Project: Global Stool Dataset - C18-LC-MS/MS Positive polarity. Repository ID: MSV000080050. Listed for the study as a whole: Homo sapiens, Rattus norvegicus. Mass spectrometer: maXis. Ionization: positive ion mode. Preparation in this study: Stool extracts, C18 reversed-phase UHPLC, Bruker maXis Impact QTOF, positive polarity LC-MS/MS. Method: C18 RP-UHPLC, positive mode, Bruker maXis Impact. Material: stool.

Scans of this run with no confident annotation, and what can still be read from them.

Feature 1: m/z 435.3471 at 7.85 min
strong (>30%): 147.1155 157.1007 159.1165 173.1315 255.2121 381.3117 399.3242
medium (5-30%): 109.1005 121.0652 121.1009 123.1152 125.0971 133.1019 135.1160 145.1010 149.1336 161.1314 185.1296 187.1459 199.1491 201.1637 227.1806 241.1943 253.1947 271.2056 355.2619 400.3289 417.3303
[M+H-H2O]+ of C27H48O5; probably Latimerol, CC(CCCC(CO)CO)C1CCC2C3C(O)CC4CC(O)CCC4(C)C3CC(O)C12C or a near isomer.
Fragment ions: 417.3303 C27H45O3+ loss of H2O | 399.3242 C27H43O2+ loss of 2 H2O | 381.3117 C27H41O+ loss of 3 H2O | 355.2619 C24H35O2+ loss of C3H12O2 | 227.1806 C17H23+ | 201.1637 C15H21+ | 199.1491 C15H19+ | 187.1459 C14H19+ | 185.1296 C14H17+ | 173.1315 C13H17+ | 161.1314 C12H17+ | 159.1165 C12H15+ | 157.1007 C12H13+ | 149.1336 C11H17+ | 147.1155 C11H15+ | 145.1010 C11H13+ | 135.1160 C10H15+ | 133.1019 C10H13+ | 125.0971 C8H13O+ | 123.1152 C9H15+ | 121.1009 C9H13+ | 121.0652 C8H9O+ | 109.1005 C8H13+

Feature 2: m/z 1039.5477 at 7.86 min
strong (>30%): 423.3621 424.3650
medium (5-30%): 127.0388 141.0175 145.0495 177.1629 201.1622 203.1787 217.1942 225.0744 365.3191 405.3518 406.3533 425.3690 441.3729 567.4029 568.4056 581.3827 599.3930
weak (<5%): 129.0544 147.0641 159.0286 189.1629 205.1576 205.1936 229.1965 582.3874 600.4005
[M+H]+ of C53H82O20; probably 3-Rha(1-2)Ara(1-2)GluA-22-DDMP Soyasaponenol B (NMR), CC1=C(O)C(=O)CC(OC2CC(C)(C)CC3C4=CCC5C6(C)CCC(OC7OC(C(=O)O)C(O)C(O)C7OC7OCC(O)C(O)C7OC7OC(C)C(O)C(O)C7O)C(C)(CO)C6CCC5(C)C4(C)CCC23C)O1 or a near isomer.
Structure candidates for C53H82O20 [M+H]+, most likely first: 3-Rha(1-2)Ara(1-2)GluA-22-DDMP Soyasaponenol B (NMR), CC1=C(O)C(=O)CC(OC2CC(C)(C)CC3C4=CCC5C6(C)CCC(OC7OC(C(=O)O)C(O)C(O)C7OC7OCC(O)C(O)C7OC7OC(C)C(O)C(O)C7O)C(C)(CO)C6CCC5(C)C4(C)CCC23C)O1, p=0.80 | not listed, p=0.20
Fragment ions: 441.3729 C30H49O2+ | 423.3621 C30H47O+ | 365.3191 C27H41+ | 225.0744 C11H13O5+ | 217.1942 C16H25+ | 205.1936 C15H25+ | 203.1787 C15H23+ | 201.1622 C15H21+ | 189.1629 C14H21+ | 177.1629 C13H21+ | 147.0641 C6H11O4+ | 145.0495 C6H9O4+ | 141.0175 C6H5O4+ | 129.0544 C6H9O3+ | 127.0388 C6H7O3+

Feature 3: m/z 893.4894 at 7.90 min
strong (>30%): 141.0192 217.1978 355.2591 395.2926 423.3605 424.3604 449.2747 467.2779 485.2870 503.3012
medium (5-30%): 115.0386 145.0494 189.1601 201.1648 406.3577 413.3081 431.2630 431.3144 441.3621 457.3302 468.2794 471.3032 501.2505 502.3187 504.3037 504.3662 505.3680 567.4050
Ion formula probably C47H73O16+.
Fragment ions: 471.3032 C36H39+ | 457.3302 C29H45O4+ | 449.2747 C22H41O9+ | 431.3144 C27H43O4+ | 431.2630 C22H39O8+ | 423.3605 C30H47O+ | 413.3081 C27H41O3+ | 395.2926 C27H39O2+ | 355.2591 C24H35O2+ | 201.1648 C15H21+ | 145.0494 C6H9O4+ | 141.0192 C6H5O4+ | 115.0386 C5H7O3+

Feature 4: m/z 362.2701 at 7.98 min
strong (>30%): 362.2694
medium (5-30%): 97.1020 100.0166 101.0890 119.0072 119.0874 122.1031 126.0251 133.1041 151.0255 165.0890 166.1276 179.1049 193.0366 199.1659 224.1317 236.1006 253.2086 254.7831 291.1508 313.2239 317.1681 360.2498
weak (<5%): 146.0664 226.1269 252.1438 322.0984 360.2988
Ion formula probably C22H36NO3+.

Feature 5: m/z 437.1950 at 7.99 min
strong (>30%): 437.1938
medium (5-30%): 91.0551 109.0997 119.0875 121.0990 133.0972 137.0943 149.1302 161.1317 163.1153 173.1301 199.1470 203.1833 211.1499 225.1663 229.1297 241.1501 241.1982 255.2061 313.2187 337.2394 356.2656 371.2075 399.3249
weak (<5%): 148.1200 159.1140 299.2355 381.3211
Ion formula probably C24H30NaO6+. A better scan would help confirm this.

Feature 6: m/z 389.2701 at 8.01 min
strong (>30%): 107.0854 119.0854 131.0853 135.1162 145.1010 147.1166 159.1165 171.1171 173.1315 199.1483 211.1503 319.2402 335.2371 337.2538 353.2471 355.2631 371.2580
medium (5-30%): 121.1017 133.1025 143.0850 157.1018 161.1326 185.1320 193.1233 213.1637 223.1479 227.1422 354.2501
The ion is C24H37O4+.
Structure candidates, most likely first: 3,6-Diketocholanic acid, CC(CCC(=O)O)C1CCC2C3CC(=O)C4CC(=O)CCC4(C)C3CCC12C as [M+H]+, p=0.06 | 3,7-Diketocholanic acid, CC(CCC(=O)O)C1CCC2C3C(=O)CC4CC(=O)CCC4(C)C3CCC12C as [M+H]+, p=0.06 | CC(CCC(=O)O)C1CCC2C3C(=O)C(O)C4CC(O)CCC4(C)C3CCC12C as [M+H-H2O]+, p=0.05 | CC(CCC(=O)OO)C1CCC2C3C(O)CC4CC(O)CCC4(C)C3CC(O)C12C as [M+H-2H2O]+, p=0.04 | not listed, p=0.79
Fragment ions: 371.2580 C24H35O3+ loss of H2O | 353.2471 C24H33O2+ loss of 2 H2O | 335.2371 C24H31O+ loss of 3 H2O | 227.1422 C16H19O+ loss of C8H18O3 | 213.1637 C16H21+ loss of C8H16O4 | 199.1483 C15H19+ loss of C9H18O4 | 193.1233 C12H17O2+ loss of C12H20O2 | 185.1320 C14H17+ | 173.1315 C13H17+ | 171.1171 C13H15+ | 161.1326 C12H17+ | 159.1165 C12H15+ | 157.1018 C12H13+ | 147.1166 C11H15+ | 145.1010 C11H13+ | 143.0850 C11H11+ | 135.1162 C10H15+ | 133.1025 C10H13+ | 131.0853 C10H11+ | 121.1017 C9H13+ | 119.0854 C9H11+ | 107.0854 C8H11+

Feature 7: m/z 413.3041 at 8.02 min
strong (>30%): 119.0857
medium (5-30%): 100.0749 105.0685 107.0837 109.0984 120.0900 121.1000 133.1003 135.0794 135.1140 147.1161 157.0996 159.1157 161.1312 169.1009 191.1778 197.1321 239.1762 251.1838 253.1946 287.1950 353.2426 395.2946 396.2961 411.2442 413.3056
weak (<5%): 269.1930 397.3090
Ion formula probably C27H41O3+.
Structure candidates for C27H40O3 [M+H]+, most likely first: Calcipotriol, C=C1C(=CC=C2CCCC3(C)C2CCC3C(C)C=CC(O)C2CC2)CC(O)CC1O, p=0.27 | C=C1C(=CC=C2CCCC3(C)C2CCC3C(C)CC#CC(C)(C)O)CC(O)CC1O, p=0.07 | C=C1C(=CC=C2CCCC3(C)C2CCC3C(C)C=C=CC(C)(C)O)CC(O)CC1O, p=0.05 | not listed, p=0.61
Fragment ions: 413.3056 precursor | 395.2946 C27H39O2+ loss of H2O | 353.2426 C24H33O2+ loss of C3H8O | 253.1946 C19H25+ loss of C8H16O3 | 239.1762 C18H23+ loss of C9H18O3 | 197.1321 C15H17+ | 191.1778 C14H23+ | 169.1009 C13H13+ | 161.1312 C12H17+ | 159.1157 C12H15+ | 157.0996 C12H13+ | 147.1161 C11H15+ | 135.0794 C9H11O+ | 133.1003 C10H13+ | 121.1000 C9H13+ | 119.0857 C9H11+ | 107.0837 C8H11+ | 105.0685 C8H9+

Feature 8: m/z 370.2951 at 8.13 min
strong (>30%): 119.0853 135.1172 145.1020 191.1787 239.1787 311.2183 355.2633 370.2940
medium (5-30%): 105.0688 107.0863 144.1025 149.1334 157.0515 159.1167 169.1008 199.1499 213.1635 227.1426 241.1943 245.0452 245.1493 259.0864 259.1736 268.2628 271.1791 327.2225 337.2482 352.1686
The ion is C21H40NO4+. A better scan would help confirm this.

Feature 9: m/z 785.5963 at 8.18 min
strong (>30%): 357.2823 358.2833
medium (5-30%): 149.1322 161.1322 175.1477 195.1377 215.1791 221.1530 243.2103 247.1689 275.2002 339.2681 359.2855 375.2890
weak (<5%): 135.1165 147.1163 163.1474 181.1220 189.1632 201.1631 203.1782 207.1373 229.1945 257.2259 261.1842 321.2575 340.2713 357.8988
The ion is C48H81O8+.

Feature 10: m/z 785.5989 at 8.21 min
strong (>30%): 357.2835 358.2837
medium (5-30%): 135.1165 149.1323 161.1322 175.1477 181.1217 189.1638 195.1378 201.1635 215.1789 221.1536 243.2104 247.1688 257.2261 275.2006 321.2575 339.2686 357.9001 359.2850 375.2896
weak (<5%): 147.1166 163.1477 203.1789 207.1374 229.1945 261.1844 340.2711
The ion is C48H81O8+. Class: Steroids and steroid derivatives.
Structure candidates for C24H40O4 [2M+H]+, most likely first: Deoxycholic acid, CC(CCC(=O)O)C1CCC2C3CCC4CC(O)CCC4(C)C3CC(O)C12C, p=0.30 | ChenoDeoxyCholic acid, CC(CCC(=O)O)C1CCC2C3C(O)CC4CC(O)CCC4(C)C3CCC12C, p=0.13 | Hyodeoxycholic acid, CC(CCC(=O)O)C1CCC2C3CC(O)C4CC(O)CCC4(C)C3CCC12C, p=0.05 | CC(CCC(=O)O)C1CCC2C3CCC4CC(O)CCC4(C)C3C(O)CC12C, p=0.04 | 1beta,3alpha-Dihydroxy-5beta-cholan-24-oic Acid, CC(CCC(=O)O)C1CCC2C3CCC4CC(O)CC(O)C4(C)C3CCC12C, p=0.03 | not listed, p=0.45
Fragment ions: 375.2896 C24H39O3+ | 339.2686 C24H35O+ | 321.2575 C24H33+ | 275.2006 C18H27O2+ | 261.1844 C17H25O2+ | 257.2261 C19H29+ | 247.1688 C16H23O2+ | 243.2104 C18H27+ | 229.1945 C17H25+ | 221.1536 C14H21O2+ | 215.1789 C16H23+ | 207.1374 C13H19O2+ | 201.1635 C15H21+ | 195.1378 C12H19O2+ | 189.1638 C14H21+ | 181.1217 C11H17O2+ | 175.1477 C13H19+ | 163.1477 C12H19+ | 161.1322 C12H17+ | 149.1323 C11H17+ | 147.1166 C11H15+ | 135.1165 C10H15+

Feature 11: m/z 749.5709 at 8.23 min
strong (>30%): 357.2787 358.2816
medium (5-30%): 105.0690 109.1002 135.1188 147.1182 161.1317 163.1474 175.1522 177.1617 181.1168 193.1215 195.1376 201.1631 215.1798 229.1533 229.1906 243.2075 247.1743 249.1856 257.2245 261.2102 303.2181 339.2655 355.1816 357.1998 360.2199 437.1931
Ion formula probably C48H77O6+. A better scan would help confirm this.
Fragment ions: 357.2787 C24H37O2+ | 339.2655 C24H35O+ | 303.2181 C16H31O5+ | 257.2245 C19H29+ | 249.1856 C16H25O2+ | 243.2075 C18H27+ | 215.1798 C16H23+ | 201.1631 C15H21+ | 195.1376 C12H19O2+ | 193.1215 C12H17O2+ | 177.1617 C13H21+ | 163.1474 C12H19+ | 161.1317 C12H17+ | 109.1002 C8H13+ | 105.0690 C8H9+

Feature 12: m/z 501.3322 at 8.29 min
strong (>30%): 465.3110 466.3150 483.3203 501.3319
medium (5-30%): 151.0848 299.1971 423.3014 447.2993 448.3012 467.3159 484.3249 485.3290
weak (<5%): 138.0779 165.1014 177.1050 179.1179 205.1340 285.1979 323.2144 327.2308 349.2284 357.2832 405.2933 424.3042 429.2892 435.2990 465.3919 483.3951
Ion C29H45N2O5+, likely [M+H]+ of C29H44N2O5; structure open. Class: Steroids and steroid derivatives.
Fragment ions: 501.3319 precursor | 483.3203 C29H43N2O4+ loss of H2O | 465.3110 C29H41N2O3+ loss of 2 H2O | 448.3012 C26H42NO5+ loss of C3H3N | 447.2993 C29H39N2O2+ loss of 3 H2O | 423.3014 C27H39N2O2+ loss of C2H6O3 | 405.2933 C27H37N2O+ loss of C2H8O4 | 285.1979 C18H25N2O+ | 179.1179 C10H15N2O+ | 165.1014 C9H13N2O+ | 151.0848 C8H11N2O+

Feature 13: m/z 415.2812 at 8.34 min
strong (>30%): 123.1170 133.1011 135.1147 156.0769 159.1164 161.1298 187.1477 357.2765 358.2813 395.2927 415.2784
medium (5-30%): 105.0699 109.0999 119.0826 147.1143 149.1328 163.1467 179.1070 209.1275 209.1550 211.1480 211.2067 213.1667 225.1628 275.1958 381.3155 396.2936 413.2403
[M+Na]+ of C24H40O4; a weak lead is ChenoDeoxyCholic acid, CC(CCC(=O)O)C1CCC2C3C(O)CC4CC(O)CCC4(C)C3CCC12C or something close to it.
Structure candidates for C24H40O4 [M+Na]+, most likely first: ChenoDeoxyCholic acid, CC(CCC(=O)O)C1CCC2C3C(O)CC4CC(O)CCC4(C)C3CCC12C, p=0.22 | 3beta,4beta-Dihydroxy-5beta-cholan-24-oic acid, CC(CCC(=O)O)C1CCC2C3CCC4C(O)C(O)CCC4(C)C3CCC12C, p=0.03 | Hyodeoxycholic acid, CC(CCC(=O)O)C1CCC2C3CC(O)C4CC(O)CCC4(C)C3CCC12C, p=0.03 | not listed, p=0.72
Fragment ions: 415.2784 precursor | 275.1958 C16H28NaO2+ loss of C8H12O2 | 211.2067 C14H27O+ | 211.1480 C16H19+ | 209.1550 C13H21O2+ | 187.1477 C14H19+ | 179.1070 C11H15O2+ | 159.1164 C12H15+ | 149.1328 C11H17+ | 133.1011 C10H13+ | 123.1170 C9H15+ | 105.0699 C8H9+

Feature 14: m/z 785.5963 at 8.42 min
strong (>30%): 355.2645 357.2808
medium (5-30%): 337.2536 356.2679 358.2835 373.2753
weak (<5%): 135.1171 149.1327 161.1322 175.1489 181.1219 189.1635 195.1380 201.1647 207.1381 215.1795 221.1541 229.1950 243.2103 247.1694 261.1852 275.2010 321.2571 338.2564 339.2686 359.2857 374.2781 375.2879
The ion is C48H81O8+. A better scan would help confirm this.
Structure candidates for C24H40O4 [2M+H]+, most likely first: Deoxycholic acid, CC(CCC(=O)O)C1CCC2C3CCC4CC(O)CCC4(C)C3CC(O)C12C, p=0.30 | ChenoDeoxyCholic acid, CC(CCC(=O)O)C1CCC2C3C(O)CC4CC(O)CCC4(C)C3CCC12C, p=0.12 | Hyodeoxycholic acid, CC(CCC(=O)O)C1CCC2C3CC(O)C4CC(O)CCC4(C)C3CCC12C, p=0.05 | CC(CCC(=O)O)C1CCC2C3CCC4CC(O)CCC4(C)C3C(O)CC12C, p=0.04 | 1beta,3alpha-Dihydroxy-5beta-cholan-24-oic Acid, CC(CCC(=O)O)C1CCC2C3CCC4CC(O)CC(O)C4(C)C3CCC12C, p=0.03 | not listed, p=0.46
Fragment ions: 373.2753 C24H37O3+ | 357.2808 C24H37O2+ | 355.2645 C24H35O2+ | 339.2686 C24H35O+

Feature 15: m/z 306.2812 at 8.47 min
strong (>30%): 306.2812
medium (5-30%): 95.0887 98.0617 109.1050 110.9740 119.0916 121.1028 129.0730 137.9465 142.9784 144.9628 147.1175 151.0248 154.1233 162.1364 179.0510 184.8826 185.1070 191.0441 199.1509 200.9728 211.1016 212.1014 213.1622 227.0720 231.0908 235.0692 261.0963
Ion formula probably C20H36NO+. A better scan would help confirm this.

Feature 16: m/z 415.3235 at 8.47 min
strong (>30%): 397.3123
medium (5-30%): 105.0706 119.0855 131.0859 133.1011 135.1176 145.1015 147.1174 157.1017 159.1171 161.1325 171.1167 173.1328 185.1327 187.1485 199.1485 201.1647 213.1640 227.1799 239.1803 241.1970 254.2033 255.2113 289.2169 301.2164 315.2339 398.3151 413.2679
[M+H-2H2O]+ of C27H46O5; probably trihydroxycholestanoic acid, CC(CCCC(C)C1CCC2C3C(O)CC4CC(O)CCC4(C)C3CC(O)C12C)C(=O)O or a near isomer. Class: Steroids and steroid derivatives.
Structure candidates for C27H46O5 [M+H-2H2O]+, most likely first: trihydroxycholestanoic acid, CC(CCCC(C)C1CCC2C3C(O)CC4CC(O)CCC4(C)C3CC(O)C12C)C(=O)O, p=0.21 | CC(CCCC(C)C1CC(O)C2C3C(O)CC4CC(O)CCC4(C)C3CCC12C)C(=O)O, p=0.06 | CCC1C(O)C2C(CC(O)C3(C)C(C(C)CC(C)C(=O)O)CCC23)C2(C)CCC(O)CC12, p=0.04 | not listed, p=0.69
Fragment ions: 397.3123 C27H41O2+ loss of H2O | 315.2339 C21H31O2+ loss of C6H12O | 301.2164 C20H29O2+ loss of C7H14O | 289.2169 C19H29O2+ loss of C8H14O | 255.2113 C19H27+ loss of C8H16O3 | 241.1970 C18H25+ loss of C9H18O3 | 239.1803 C18H23+ loss of C9H20O3 | 227.1799 C17H23+ loss of C10H20O3 | 213.1640 C16H21+ | 201.1647 C15H21+ | 199.1485 C15H19+ | 187.1485 C14H19+ | 185.1327 C14H17+ | 173.1328 C13H17+ | 171.1167 C13H15+ | 161.1325 C12H17+ | 159.1171 C12H15+ | 157.1017 C12H13+ | 147.1174 C11H15+ | 145.1015 C11H13+ | 135.1176 C10H15+ | 133.1011 C10H13+ | 131.0859 C10H11+ | 119.0855 C9H11+ | 105.0706 C8H9+

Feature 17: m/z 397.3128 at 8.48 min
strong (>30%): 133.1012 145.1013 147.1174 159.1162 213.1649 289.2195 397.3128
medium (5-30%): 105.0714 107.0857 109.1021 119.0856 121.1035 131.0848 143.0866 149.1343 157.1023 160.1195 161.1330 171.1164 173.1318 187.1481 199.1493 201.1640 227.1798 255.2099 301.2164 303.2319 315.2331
Ion C27H41O2+, likely [M+H-2H2O]+ of C27H44O4; structure open.
Fragment ions: 397.3128 precursor | 315.2331 C21H31O2+ loss of C6H10 | 303.2319 C20H31O2+ loss of C7H10 | 301.2164 C20H29O2+ loss of C7H12 | 255.2099 C19H27+ loss of C8H14O2 | 227.1798 C17H23+ loss of C10H18O2 | 213.1649 C16H21+ loss of C11H20O2 | 201.1640 C15H21+ loss of C12H20O2 | 199.1493 C15H19+ loss of C12H22O2 | 187.1481 C14H19+ | 173.1318 C13H17+ | 171.1164 C13H15+ | 161.1330 C12H17+ | 159.1162 C12H15+ | 157.1023 C12H13+ | 147.1174 C11H15+ | 145.1013 C11H13+ | 143.0866 C11H11+ | 133.1012 C10H13+ | 131.0848 C10H11+ | 119.0856 C9H11+ | 109.1021 C8H13+ | 107.0857 C8H11+ | 105.0714 C8H9+

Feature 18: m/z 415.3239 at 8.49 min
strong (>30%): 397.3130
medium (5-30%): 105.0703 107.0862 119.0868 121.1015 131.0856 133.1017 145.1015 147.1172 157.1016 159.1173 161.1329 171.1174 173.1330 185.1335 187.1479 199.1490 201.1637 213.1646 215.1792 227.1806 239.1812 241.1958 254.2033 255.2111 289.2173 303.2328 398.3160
[M+H-2H2O]+ of C27H46O5; probably trihydroxycholestanoic acid, CC(CCCC(C)C1CCC2C3C(O)CC4CC(O)CCC4(C)C3CC(O)C12C)C(=O)O or a near isomer. Class: Steroids and steroid derivatives.
Structure candidates for C27H46O5 [M+H-2H2O]+, most likely first: trihydroxycholestanoic acid, CC(CCCC(C)C1CCC2C3C(O)CC4CC(O)CCC4(C)C3CC(O)C12C)C(=O)O, p=0.21 | CC(CCCC(C)C1CC(O)C2C3C(O)CC4CC(O)CCC4(C)C3CCC12C)C(=O)O, p=0.06 | CCC1C(O)C2C(CC(O)C3(C)C(C(C)CC(C)C(=O)O)CCC23)C2(C)CCC(O)CC12, p=0.04 | not listed, p=0.69
Fragment ions: 397.3130 C27H41O2+ loss of H2O | 303.2328 C20H31O2+ loss of C7H12O | 289.2173 C19H29O2+ loss of C8H14O | 255.2111 C19H27+ loss of C8H16O3 | 241.1958 C18H25+ loss of C9H18O3 | 239.1812 C18H23+ loss of C9H20O3 | 227.1806 C17H23+ loss of C10H20O3 | 215.1792 C16H23+ | 213.1646 C16H21+ | 201.1637 C15H21+ | 199.1490 C15H19+ | 187.1479 C14H19+ | 185.1335 C14H17+ | 173.1330 C13H17+ | 171.1174 C13H15+ | 161.1329 C12H17+ | 159.1173 C12H15+ | 157.1016 C12H13+ | 147.1172 C11H15+ | 145.1015 C11H13+ | 133.1017 C10H13+ | 131.0856 C10H11+ | 121.1015 C9H13+ | 119.0868 C9H11+ | 107.0862 C8H11+ | 105.0703 C8H9+

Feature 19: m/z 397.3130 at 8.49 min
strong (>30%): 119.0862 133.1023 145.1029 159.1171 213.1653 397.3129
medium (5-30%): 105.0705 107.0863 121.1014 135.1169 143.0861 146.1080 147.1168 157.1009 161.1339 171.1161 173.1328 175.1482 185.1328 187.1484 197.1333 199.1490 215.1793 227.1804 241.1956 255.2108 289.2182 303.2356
Ion C27H41O2+, likely [M+H-2H2O]+ of C27H44O4; structure open.
Fragment ions: 397.3129 precursor | 289.2182 C19H29O2+ loss of C8H12 | 255.2108 C19H27+ loss of C8H14O2 | 241.1956 C18H25+ loss of C9H16O2 | 227.1804 C17H23+ loss of C10H18O2 | 215.1793 C16H23+ loss of C11H18O2 | 213.1653 C16H21+ loss of C11H20O2 | 199.1490 C15H19+ loss of C12H22O2 | 197.1333 C15H17+ | 187.1484 C14H19+ | 185.1328 C14H17+ | 175.1482 C13H19+ | 173.1328 C13H17+ | 171.1161 C13H15+ | 159.1171 C12H15+ | 157.1009 C12H13+ | 147.1168 C11H15+ | 143.0861 C11H11+ | 135.1169 C10H15+ | 133.1023 C10H13+ | 121.1014 C9H13+ | 119.0862 C9H11+ | 107.0863 C8H11+ | 105.0705 C8H9+
